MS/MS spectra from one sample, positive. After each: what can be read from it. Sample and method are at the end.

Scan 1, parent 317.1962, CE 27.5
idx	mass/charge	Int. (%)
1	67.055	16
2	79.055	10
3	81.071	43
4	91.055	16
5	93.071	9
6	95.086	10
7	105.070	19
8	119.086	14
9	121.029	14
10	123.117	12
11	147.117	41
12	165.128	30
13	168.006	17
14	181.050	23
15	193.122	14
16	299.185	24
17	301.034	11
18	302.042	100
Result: C16H29O6+; most likely C16H28O6 as [M+H]+. No structure assigned. Confidence 0.94.
Annotated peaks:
- 67.055 C5H7+
- 79.055 C6H7+
- 81.071 C6H9+
- 91.055 C7H7+
- 93.071 C7H9+
- 95.086 C7H11+
- 105.070 C8H9+
- 119.086 C9H11+
- 121.029 C7H5O2+
- 123.117 C9H15+
- 147.117 C11H15+
- 165.128 C11H17O+
- 299.185 C16H27O5+ (loss of H2O)

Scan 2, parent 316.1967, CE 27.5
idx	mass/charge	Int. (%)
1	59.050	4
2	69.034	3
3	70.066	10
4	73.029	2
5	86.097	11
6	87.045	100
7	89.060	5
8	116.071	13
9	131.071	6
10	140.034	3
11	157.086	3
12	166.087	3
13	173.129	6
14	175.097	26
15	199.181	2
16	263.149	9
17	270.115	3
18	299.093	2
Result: Small ions: 173.129 C8H17N2O2+, 116.071 C5H10NO2+, 87.045 C4H7O2+, 86.097 C5H12N+.

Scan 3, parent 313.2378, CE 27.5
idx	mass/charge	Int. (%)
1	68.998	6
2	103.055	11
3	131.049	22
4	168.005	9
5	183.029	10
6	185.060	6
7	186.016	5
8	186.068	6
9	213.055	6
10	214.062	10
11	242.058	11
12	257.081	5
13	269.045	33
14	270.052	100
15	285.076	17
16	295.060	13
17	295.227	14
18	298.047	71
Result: Tentative composition C18H33O4+.
